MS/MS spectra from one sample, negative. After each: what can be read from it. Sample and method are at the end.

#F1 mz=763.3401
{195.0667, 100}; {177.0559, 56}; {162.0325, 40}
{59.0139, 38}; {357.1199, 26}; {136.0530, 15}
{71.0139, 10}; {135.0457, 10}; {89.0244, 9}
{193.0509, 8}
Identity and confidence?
Low-mass fragments fit 89.0244 C3H5O3-, 71.0139 C3H3O2-, 59.0139 C2H3O2-. No confident formula. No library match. Collision energy 27.5.

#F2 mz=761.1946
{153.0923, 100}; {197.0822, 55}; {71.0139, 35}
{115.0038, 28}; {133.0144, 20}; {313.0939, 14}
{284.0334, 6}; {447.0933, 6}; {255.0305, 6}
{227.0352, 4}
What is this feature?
Low-mass fragments fit 115.0038 C4H3O4-, 71.0139 C3H3O2-. No confident formula. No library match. Collision energy 27.5.

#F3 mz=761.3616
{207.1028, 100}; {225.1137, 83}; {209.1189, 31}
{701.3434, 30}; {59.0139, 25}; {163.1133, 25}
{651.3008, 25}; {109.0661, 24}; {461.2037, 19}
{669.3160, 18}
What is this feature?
Losses from the precursor: C2H4O2 to 701.3434. Low-mass fragments fit 163.1133 C11H15O-, 109.0661 C7H9O-, 59.0139 C2H3O2-. No confident formula. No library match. Collision energy 27.5.

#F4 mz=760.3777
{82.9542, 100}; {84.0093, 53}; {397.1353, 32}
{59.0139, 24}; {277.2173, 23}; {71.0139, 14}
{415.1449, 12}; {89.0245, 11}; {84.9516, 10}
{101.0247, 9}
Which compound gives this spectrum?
Low-mass fragments fit 101.0247 C4H5O3-, 89.0245 C3H5O3-, 84.0093 C3H2NO2-, 71.0139 C3H3O2-, 59.0139 C2H3O2-. No confident formula. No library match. Collision energy 27.5.

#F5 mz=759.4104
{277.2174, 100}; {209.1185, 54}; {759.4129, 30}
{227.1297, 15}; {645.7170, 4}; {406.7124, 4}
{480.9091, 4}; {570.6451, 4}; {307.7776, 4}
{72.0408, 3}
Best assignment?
Formula candidates: C45H59O10-, score 0.64. Top candidate: [M-H]- of C45H60O10. If C45H59O10-: fragment formulas: 277.2174 C18H29O2-, 227.1297 C12H19O4-, 209.1185 C12H17O3-. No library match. Collision energy 27.5.

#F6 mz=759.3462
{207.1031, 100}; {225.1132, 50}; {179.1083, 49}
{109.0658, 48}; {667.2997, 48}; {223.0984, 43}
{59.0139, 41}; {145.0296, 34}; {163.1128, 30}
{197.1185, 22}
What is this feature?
Low-mass fragments fit 163.1128 C11H15O-, 109.0658 C7H9O-, 59.0139 C2H3O2-. No confident formula. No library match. Collision energy 27.5.

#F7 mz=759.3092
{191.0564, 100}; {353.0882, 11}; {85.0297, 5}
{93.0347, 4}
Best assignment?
Formula candidates: C35H51O18-, score 0.75. Top candidate: [M-H]- of C35H52O18. If C35H51O18-: main product ions: 353.0882 C16H17O9-, 191.0564 C7H11O6-, 85.0297 C4H5O2-. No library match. Collision energy 27.5.

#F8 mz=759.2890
{164.0482, 100} "C9H8O3-•"; {179.0715, 50} "C10H11O3-"; {149.0247, 38} "C8H5O3-"
{417.1566, 25} "C22H25O8-"; {181.0509, 23} "C9H9O4-"; {166.0274, 20} "C8H6O4-•"
{135.0453, 17} "C8H7O2-"; {597.2350, 16} "C32H37O11-"; {121.0294, 14} "C7H5O2-"
{209.1188, 13} "C12H17O3-"
Best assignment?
Likely formula C38H48O16 ([M-H]-, ion C38H47O16-). Collision energy 27.5.

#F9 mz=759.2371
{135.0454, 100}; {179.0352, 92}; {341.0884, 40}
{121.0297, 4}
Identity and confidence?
Formula candidates: C33H43O20-, score 0.49. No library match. Collision energy 27.5.

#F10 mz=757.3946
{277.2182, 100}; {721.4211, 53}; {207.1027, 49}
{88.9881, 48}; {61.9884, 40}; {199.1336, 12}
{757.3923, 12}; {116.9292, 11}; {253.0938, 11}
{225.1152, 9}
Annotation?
Losses from the precursor: HCl to 721.4211. No confident formula. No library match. Collision energy 27.5.

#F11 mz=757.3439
{209.1187, 100} "C12H17O3-"; {207.1026, 48} "C12H15O3-"; {213.1500, 42} "C12H21O3-"
{59.0139, 29} "C2H3O2-"; {145.0295, 27} "C9H5O2-"; {71.0138, 23} "C3H3O2-"
{225.1142, 22} "C12H17O4-"; {163.1131, 20} "C11H15O-"; {543.2814, 17} "C27H43O11-"
{671.3303, 16} "C33H51O14- (loss of CH7ClO2)"
Which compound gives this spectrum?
Tentative composition C34H58ClO16-. Collision energy 27.5.

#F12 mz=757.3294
{145.0296, 100} "C9H5O2-"; {117.0346, 42} "C8H5O-"; {209.1186, 24} "C12H17O3-"
{119.0503, 17} "C8H7O-"; {59.0139, 13} "C2H3O2-"; {697.2007, 12}
{163.0401, 10} "C9H7O3-"; {61.9883, 8}; {207.1030, 7} "C12H15O3-"
{225.1135, 7} "C12H17O4-"
Which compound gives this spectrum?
Likely formula C36H54O17 ([M-H]-, ion C36H53O17-). Collision energy 27.5.

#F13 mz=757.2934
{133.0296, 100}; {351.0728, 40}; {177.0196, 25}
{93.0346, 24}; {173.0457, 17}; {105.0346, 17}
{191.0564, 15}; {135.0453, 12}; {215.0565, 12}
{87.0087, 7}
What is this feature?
Formula candidates: C35H49O18-, score 0.75. Top candidate: [M-H]- of C35H50O18. If C35H49O18-: fragments: 351.0728 C16H15O9-, 215.0565 C9H11O6-, 191.0564 C7H11O6-, 177.0196 C9H5O4-, 173.0457 C7H9O5-, 135.0453 C8H7O2-, 133.0296 C8H5O2-, 105.0346 C7H5O-, 93.0346 C6H5O-, 87.0087 C3H3O3-. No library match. Collision energy 27.5.

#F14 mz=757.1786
{285.0410, 100} "C15H9O6-"; {284.0331, 78} "C15H8O6-•"; {447.0941, 57} "C21H19O11-"
{255.0303, 52}; {211.0770, 31} "C14H11O2-"; {227.0355, 29} "C13H7O4-"
{229.0510, 16} "C13H9O4-"; {121.0297, 9} "C7H5O2-"; {257.0464, 9} "C14H9O5-"
{757.1794, 5} "precursor"
Annotation?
Likely formula C39H34O16 ([M-H]-, ion C39H33O16-). Collision energy 27.5.

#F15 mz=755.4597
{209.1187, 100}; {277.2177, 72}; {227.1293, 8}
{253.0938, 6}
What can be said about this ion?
Formula candidates: C40H67O13-, score 0.57. If C40H67O13-: fragments: 277.2177 C18H29O2-, 253.0938 C9H17O8-, 227.1293 C12H19O4-, 209.1187 C12H17O3-. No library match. Collision energy 27.5.

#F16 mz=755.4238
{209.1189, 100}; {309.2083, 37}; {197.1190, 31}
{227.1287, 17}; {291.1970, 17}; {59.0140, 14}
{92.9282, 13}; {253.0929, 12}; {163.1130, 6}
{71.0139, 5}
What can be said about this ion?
Low-mass fragments fit 163.1130 C11H15O-, 71.0139 C3H3O2-, 59.0140 C2H3O2-. Formula candidates: C39H63O14-, score 0.30. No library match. Collision energy 27.5.

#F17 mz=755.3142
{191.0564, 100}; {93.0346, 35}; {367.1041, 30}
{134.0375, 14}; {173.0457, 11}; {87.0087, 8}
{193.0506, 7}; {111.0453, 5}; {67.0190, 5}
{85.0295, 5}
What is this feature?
Formula candidates: C36H51O17-, score 0.65. Top candidate: [M-H]- of C36H52O17. If C36H51O17-: fragments: 367.1041 C17H19O9-, 193.0506 C10H9O4-, 191.0564 C7H11O6-, 173.0457 C7H9O5-, 111.0453 C6H7O2-, 93.0346 C6H5O-, 87.0087 C3H3O3-, 85.0295 C4H5O2-, 67.0190 C4H3O-. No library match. Collision energy 27.5.

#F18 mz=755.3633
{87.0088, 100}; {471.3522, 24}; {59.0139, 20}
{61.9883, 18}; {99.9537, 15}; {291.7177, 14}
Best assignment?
Low-mass fragments fit 87.0088 C3H3O3-, 59.0139 C2H3O2-. No confident formula. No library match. Collision energy 27.5.

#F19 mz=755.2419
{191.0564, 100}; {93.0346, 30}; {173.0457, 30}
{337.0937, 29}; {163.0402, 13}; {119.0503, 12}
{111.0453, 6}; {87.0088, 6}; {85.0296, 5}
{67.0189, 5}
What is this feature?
Formula candidates: C34H43O19-, score 0.57; C35H39N4O15-, score 0.12. Top candidate: [M-H]- of C34H44O19. If C34H43O19-: fragments: 337.0937 C16H17O8-, 191.0564 C7H11O6-, 173.0457 C7H9O5-, 163.0402 C9H7O3-, 119.0503 C8H7O-, 111.0453 C6H7O2-, 93.0346 C6H5O-, 87.0088 C3H3O3-, 85.0296 C4H5O2-, 67.0189 C4H3O-. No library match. Collision energy 27.5.

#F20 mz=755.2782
{59.0139, 100} "C2H3O2-"; {73.0295, 57} "C3H5O2-"; {101.0245, 40} "C4H5O3-"
{71.0138, 35} "C3H3O2-"; {121.0296, 22} "C7H5O2-"; {113.0247, 13} "C5H5O3-"
{161.0457, 11} "C6H9O5-"; {83.0139, 11} "C4H3O2-"; {89.0245, 11} "C3H5O3-"
{149.0454, 6} "C5H9O5-"
Which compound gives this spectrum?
Tentative composition C35H47O18-. Collision energy 27.5.

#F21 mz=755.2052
{161.0246, 100} "C9H5O3-"; {133.0297, 58} "C8H5O2-"; {59.0139, 12} "C2H3O2-"
{145.0295, 7} "C9H5O2-"; {755.2081, 7} "precursor"; {61.9883, 6}
{121.0296, 5} "C7H5O2-"; {132.0216, 5}; {71.0139, 4} "C3H3O2-"
{209.1188, 4}
Which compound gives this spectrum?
Tentative composition C33H39O20-. Collision energy 27.5.

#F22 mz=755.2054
{401.1096, 100} "C17H21O11-"; {265.0722, 39} "C13H13O6-"; {87.0088, 34} "C3H3O3-"
{295.0825, 22} "C14H15O7-"; {277.0720, 22} "C14H13O6-"; {179.0715, 20} "C10H11O3-"
{178.0637, 15} "C10H10O3-•"; {191.0353, 13} "C10H7O4-"; {163.0401, 11} "C9H7O3-"
{191.0563, 11} "C7H11O6-"
Identity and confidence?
Tentative composition C33H39O20-. Collision energy 27.5.

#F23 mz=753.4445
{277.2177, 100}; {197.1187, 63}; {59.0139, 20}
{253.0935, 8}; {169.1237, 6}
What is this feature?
Low-mass fragments fit 169.1237 C10H17O2-, 59.0139 C2H3O2-. Formula candidates: C40H65O13-, score 0.34. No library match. Collision energy 27.5.

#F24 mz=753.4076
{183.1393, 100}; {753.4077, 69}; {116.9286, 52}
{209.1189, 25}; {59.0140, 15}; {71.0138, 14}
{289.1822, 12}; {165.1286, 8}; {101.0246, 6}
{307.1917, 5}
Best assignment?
Low-mass fragments fit 165.1286 C11H17O-, 101.0246 C4H5O3-, 71.0138 C3H3O2-, 59.0140 C2H3O2-. No confident formula. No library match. Collision energy 27.5.

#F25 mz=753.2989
{191.0564, 100} "C7H11O6-"; {93.0346, 38} "C6H5O-"; {367.1042, 34} "C17H19O9-"
{173.0456, 29} "C7H9O5-"; {134.0375, 16} "C8H6O2-•"; {193.0508, 11} "C10H9O4-"
{87.0088, 9} "C3H3O3-"; {85.0295, 7} "C4H5O2-"; {111.0453, 6} "C6H7O2-"
{67.0190, 6} "C4H3O-"
Identity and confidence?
Tentative composition C36H49O17-. Collision energy 27.5.

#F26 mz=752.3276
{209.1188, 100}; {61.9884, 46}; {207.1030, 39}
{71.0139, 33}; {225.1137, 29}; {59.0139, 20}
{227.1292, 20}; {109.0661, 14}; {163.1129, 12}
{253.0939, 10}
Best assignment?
Formula candidates: C40H50NO13-, score 0.56. If C40H50NO13-: fragments: 253.0939 C9H17O8-, 227.1292 C12H19O4-, 225.1137 C12H17O4-, 209.1188 C12H17O3-, 207.1030 C12H15O3-, 163.1129 C11H15O-, 109.0661 C7H9O-, 71.0139 C3H3O2-, 59.0139 C2H3O2-. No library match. Collision energy 27.5.

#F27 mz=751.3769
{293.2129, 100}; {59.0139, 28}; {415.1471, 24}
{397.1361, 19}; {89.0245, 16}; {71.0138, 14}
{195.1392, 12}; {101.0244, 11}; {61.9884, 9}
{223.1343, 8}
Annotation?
Low-mass fragments fit 101.0244 C4H5O3-, 89.0245 C3H5O3-, 71.0138 C3H3O2-, 59.0139 C2H3O2-. Possible markers: 89.0245 (lactate). Formula candidates: C36H55N4O13-, score 0.14. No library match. Collision energy 27.5.

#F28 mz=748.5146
{712.5391, 100} "C40H74NO9- (loss of HCl)"; {748.5147, 33} "precursor"; {59.0139, 26} "C2H3O2-"
{532.4738, 19} "C34H62NO3-"; {89.0247, 17} "C3H5O3-"; {71.0140, 7} "C3H3O2-"
{113.0245, 6} "C5H5O3-"; {101.0247, 5} "C4H5O3-"; {550.4797, 5}
{225.2232, 4} "C15H29O-"
What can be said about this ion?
A weak lead: HexCer 34:2;O3, C40H75NO9, [M+Cl]-. Collision energy 27.5.

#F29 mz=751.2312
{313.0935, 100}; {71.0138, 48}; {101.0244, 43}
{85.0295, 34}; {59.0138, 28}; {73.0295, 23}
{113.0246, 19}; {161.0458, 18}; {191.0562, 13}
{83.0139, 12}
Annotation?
Formula candidates: C31H43O21-, score 0.84. If C31H43O21-: peaks explained: 313.0935 C14H17O8-, 191.0562 C7H11O6-, 161.0458 C6H9O5-, 113.0246 C5H5O3-, 101.0244 C4H5O3-, 85.0295 C4H5O2-, 83.0139 C4H3O2-, 73.0295 C3H5O2-, 71.0138 C3H3O2-, 59.0138 C2H3O2-. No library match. Collision energy 27.5.

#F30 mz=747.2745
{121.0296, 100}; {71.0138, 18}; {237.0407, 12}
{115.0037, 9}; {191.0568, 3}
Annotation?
Low-mass fragments fit 115.0037 C4H3O4-, 71.0138 C3H3O2-. Formula candidates: C51H39O6-, score 0.20; C30H51O19S-, score 0.09. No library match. Collision energy 27.5.

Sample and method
Organism listed for the study: Prunus persica
Mass spectrometer: Q Exactive
Dataset: Reference metabolome of Prunus persica, several tissues, redundant spectra removed
